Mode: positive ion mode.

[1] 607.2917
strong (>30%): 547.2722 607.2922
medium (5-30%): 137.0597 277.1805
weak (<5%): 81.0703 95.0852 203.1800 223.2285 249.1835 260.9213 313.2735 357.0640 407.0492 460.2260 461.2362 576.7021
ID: Ion formula probably C36H39N4O5+. RT = 6.0 min

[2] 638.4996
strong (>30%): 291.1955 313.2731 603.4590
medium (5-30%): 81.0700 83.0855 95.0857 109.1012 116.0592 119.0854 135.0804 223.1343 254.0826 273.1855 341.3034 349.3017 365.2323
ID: Ion formula probably C37H68NO7+. RT = 6.2 min.
Peak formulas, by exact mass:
81.0700 C6H9+
83.0855 C6H11+
95.0857 C7H11+
109.1012 C8H13+
119.0854 C9H11+
135.0804 C9H11O+
273.1855 C18H25O2+
291.1955 C18H27O3+
313.2731 C19H37O3+
365.2323 C21H33O5+

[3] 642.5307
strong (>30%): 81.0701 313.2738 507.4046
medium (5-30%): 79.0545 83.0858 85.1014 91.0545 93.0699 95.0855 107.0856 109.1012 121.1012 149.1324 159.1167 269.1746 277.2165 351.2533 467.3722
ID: Ion formula probably C37H72NO7+. RT = 6.3 min.
Peak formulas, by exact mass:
79.0545 C6H7+
81.0701 C6H9+
83.0858 C6H11+
85.1014 C6H13+
91.0545 C7H7+
93.0699 C7H9+
95.0855 C7H11+
107.0856 C8H11+
109.1012 C8H13+
149.1324 C11H17+
159.1167 C12H15+
269.1746 C15H25O4+
277.2165 C18H29O2+
313.2738 C19H37O3+
351.2533 C21H35O4+
467.3722 C28H51O5+

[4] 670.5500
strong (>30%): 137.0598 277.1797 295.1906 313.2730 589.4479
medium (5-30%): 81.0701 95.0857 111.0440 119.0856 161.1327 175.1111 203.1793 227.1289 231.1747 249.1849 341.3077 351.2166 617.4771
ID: Fragments with one fitting formula: 161.1327 C12H17+, 119.0856 C9H11+, 111.0440 C6H7O2+, 95.0857 C7H11+, 81.0701 C6H9+. No formula scored well. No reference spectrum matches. RT = 6.2 min

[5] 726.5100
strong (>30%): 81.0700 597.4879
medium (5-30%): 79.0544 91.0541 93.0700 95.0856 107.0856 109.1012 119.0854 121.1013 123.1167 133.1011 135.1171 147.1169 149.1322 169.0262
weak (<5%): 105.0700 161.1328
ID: Tentatively CCC=CCC=CCC=CCCCCCCCC(=O)OC(COC(=O)CCCCCCCC=CCC=CCCCCC)COP(=O)(O)OC or a related isomer (C40H69O8P, [M+NH4]+). RT = 7.7 min.
Chance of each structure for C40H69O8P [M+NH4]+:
66% CCC=CCC=CCC=CCCCCCCCC(=O)OC(COC(=O)CCCCCCCC=CCC=CCCCCC)COP(=O)(O)OC
4% CCC=CCC=CCC=CCCCCCCCCCC(=O)OC(COC(=O)CCCCCCCC=CCC=CCCC)COP(=O)(O)OC
30% other
Peak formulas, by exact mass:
79.0544 C6H7+
81.0700 C6H9+
91.0541 C7H7+
93.0700 C7H9+
95.0856 C7H11+
105.0700 C8H9+
107.0856 C8H11+
109.1012 C8H13+
119.0854 C9H11+
123.1167 C9H15+
133.1011 C10H13+
135.1171 C10H15+
147.1169 C11H15+
149.1322 C11H17+
161.1328 C12H17+
169.0262 C4H10O5P+

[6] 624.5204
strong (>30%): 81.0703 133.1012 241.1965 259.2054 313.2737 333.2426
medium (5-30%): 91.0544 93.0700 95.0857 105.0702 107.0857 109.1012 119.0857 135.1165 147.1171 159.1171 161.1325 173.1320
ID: Ion formula probably C37H70NO6+. RT = 6.4 min.
Peak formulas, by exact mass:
81.0703 C6H9+
91.0544 C7H7+
93.0700 C7H9+
95.0857 C7H11+
105.0702 C8H9+
107.0857 C8H11+
109.1012 C8H13+
119.0857 C9H11+
133.1012 C10H13+
135.1165 C10H15+
147.1171 C11H15+
159.1171 C12H15+
161.1325 C12H17+
173.1320 C13H17+
259.2054 C18H27O+
313.2737 C19H37O3+
333.2426 C21H33O3+

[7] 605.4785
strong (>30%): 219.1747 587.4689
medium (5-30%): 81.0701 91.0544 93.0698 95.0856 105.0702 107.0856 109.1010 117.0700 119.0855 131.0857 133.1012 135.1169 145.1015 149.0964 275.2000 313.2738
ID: Ion formula probably C37H65O6+. RT = 6.4 min.
Peak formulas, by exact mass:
81.0701 C6H9+
91.0544 C7H7+
93.0698 C7H9+
95.0856 C7H11+
105.0702 C8H9+
107.0856 C8H11+
109.1010 C8H13+
117.0700 C9H9+
119.0855 C9H11+
131.0857 C10H11+
133.1012 C10H13+
135.1169 C10H15+
145.1015 C11H13+
149.0964 C10H13O+
219.1747 C15H23O+
275.2000 C18H27O2+
313.2738 C19H37O3+
587.4689 C37H63O5+ (H2O lost)

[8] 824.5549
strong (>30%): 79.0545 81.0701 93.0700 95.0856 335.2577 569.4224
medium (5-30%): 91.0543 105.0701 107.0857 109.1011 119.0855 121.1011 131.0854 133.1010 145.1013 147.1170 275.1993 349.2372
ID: Fragments with one fitting formula: 147.1170 C11H15+, 145.1013 C11H13+, 133.1010 C10H13+, 131.0854 C10H11+, 119.0855 C9H11+, 109.1011 C8H13+, 107.0857 C8H11+, 105.0701 C8H9+, 95.0856 C7H11+, 93.0700 C7H9+, 91.0543 C7H7+, 81.0701 C6H9+, 79.0545 C6H7+. No formula scored well. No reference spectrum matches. RT = 5.6 min

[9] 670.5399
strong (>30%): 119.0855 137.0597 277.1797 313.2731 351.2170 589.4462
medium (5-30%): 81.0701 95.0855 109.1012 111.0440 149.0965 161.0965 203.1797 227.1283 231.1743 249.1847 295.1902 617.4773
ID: Fragments with one fitting formula: 149.0965 C10H13O+, 119.0855 C9H11+, 111.0440 C6H7O2+, 109.1012 C8H13+, 95.0855 C7H11+, 81.0701 C6H9+. No formula scored well. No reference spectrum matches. RT = 6.2 min

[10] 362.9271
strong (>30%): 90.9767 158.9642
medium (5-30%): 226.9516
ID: Likely inorganic or metal-containing ion. RT = 7.7 min

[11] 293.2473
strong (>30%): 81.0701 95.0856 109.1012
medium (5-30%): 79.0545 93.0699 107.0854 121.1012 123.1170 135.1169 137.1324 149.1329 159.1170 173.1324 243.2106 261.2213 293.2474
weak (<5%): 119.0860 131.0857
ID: Tentatively the lipid FA 18:3 methyl ester (C19H32O2, [M+H]+). RT = 5.5 min.
Peak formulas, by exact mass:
79.0545 C6H7+
81.0701 C6H9+
93.0699 C7H9+
95.0856 C7H11+
107.0854 C8H11+
109.1012 C8H13+
119.0860 C9H11+
123.1170 C9H15+
131.0857 C10H11+
135.1169 C10H15+
137.1324 C10H17+
149.1329 C11H17+
159.1170 C12H15+
243.2106 C18H27+ (CH6O2 lost)
261.2213 C18H29O+ (CH4O lost)
293.2474 C19H33O2+ (precursor)

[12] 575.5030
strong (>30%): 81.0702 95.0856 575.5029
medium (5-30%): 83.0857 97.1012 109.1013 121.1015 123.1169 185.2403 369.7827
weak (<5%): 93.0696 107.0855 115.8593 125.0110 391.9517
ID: Ion formula probably C37H67O4+. This spectrum alone may not be enough to confirm it. RT = 6.4 min.
Peak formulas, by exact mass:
81.0702 C6H9+
83.0857 C6H11+
93.0696 C7H9+
95.0856 C7H11+
97.1012 C7H13+
107.0855 C8H11+
109.1013 C8H13+
123.1169 C9H15+
575.5029 C37H67O4+ (precursor)

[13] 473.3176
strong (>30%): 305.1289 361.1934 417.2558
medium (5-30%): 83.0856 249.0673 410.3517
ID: C29H46O3P+; most likely C29H45O3P as [M+H]+. No structure assigned. RT = 6.0 min.
Chance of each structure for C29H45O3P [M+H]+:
25% CC(C)(C)c1ccc(OP(C)(=O)Oc2ccc(C(C)(C)C)cc2C(C)(C)C)c(C(C)(C)C)c1
14% bis(2,4-ditert-butylphenyl) methyl phosphite, COP(Oc1ccc(C(C)(C)C)cc1C(C)(C)C)Oc1ccc(C(C)(C)C)cc1C(C)(C)C
11% Cc1cc(C(C)(C)C)c(OP(O)Oc2ccc(C(C)(C)C)cc2C(C)(C)C)c(C(C)(C)C)c1
50% other
Peak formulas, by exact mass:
83.0856 C6H11+
249.0673 C13H14O3P+
361.1934 C21H30O3P+
417.2558 C25H38O3P+ (C4H8 lost)

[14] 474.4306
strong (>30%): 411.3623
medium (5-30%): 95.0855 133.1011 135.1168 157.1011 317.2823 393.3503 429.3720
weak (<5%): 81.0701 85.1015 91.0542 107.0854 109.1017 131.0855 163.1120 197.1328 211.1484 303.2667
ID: C31H56NO2+; most likely C31H52O2 as [M+NH4]+. No structure assigned. RT = 6.1 min.
Peak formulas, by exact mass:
85.1015 C6H13+
91.0542 C7H7+
95.0855 C7H11+
109.1017 C8H13+
133.1011 C10H13+
135.1168 C10H15+
157.1011 C12H13+
163.1120 C11H15O+
211.1484 C16H19+
393.3503 C29H45+ (C2H11NO2 lost)
411.3623 C29H47O+ (C2H9NO lost)
429.3720 C29H49O2+ (C2H7N lost)

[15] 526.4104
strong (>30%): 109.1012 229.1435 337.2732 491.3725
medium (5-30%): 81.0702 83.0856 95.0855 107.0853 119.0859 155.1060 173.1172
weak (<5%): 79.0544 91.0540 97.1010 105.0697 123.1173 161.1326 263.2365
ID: C30H56NO6+; most likely C30H52O6 as [M+NH4]+. No structure assigned. RT = 5.8 min.
Peak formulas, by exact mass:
81.0702 C6H9+
83.0856 C6H11+
95.0855 C7H11+
107.0853 C8H11+
109.1012 C8H13+
119.0859 C9H11+
123.1173 C9H15+
155.1060 C9H15O2+
173.1172 C9H17O3+
229.1435 C12H21O4+
337.2732 C21H37O3+
491.3725 C30H51O5+ (H2O + NH3 lost)

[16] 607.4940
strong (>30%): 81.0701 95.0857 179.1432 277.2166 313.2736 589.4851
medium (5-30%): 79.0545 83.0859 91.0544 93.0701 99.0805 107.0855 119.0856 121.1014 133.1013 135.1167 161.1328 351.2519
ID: Ion formula probably C37H67O6+. RT = 6.6 min.
Peak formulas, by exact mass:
79.0545 C6H7+
81.0701 C6H9+
83.0859 C6H11+
91.0544 C7H7+
93.0701 C7H9+
95.0857 C7H11+
99.0805 C6H11O+
107.0855 C8H11+
119.0856 C9H11+
133.1013 C10H13+
135.1167 C10H15+
161.1328 C12H17+
179.1432 C12H19O+
277.2166 C18H29O2+
313.2736 C19H37O3+
351.2519 C21H35O4+
589.4851 C37H65O5+ (H2O lost)

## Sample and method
Organism or sample type: Cucumis melo
Mass spectrometer: q-exactive
Material: stem
Treatment: untreated seeds (control)
Time: 45 days plant
Study: Bacterized plants 2 - control and 3610
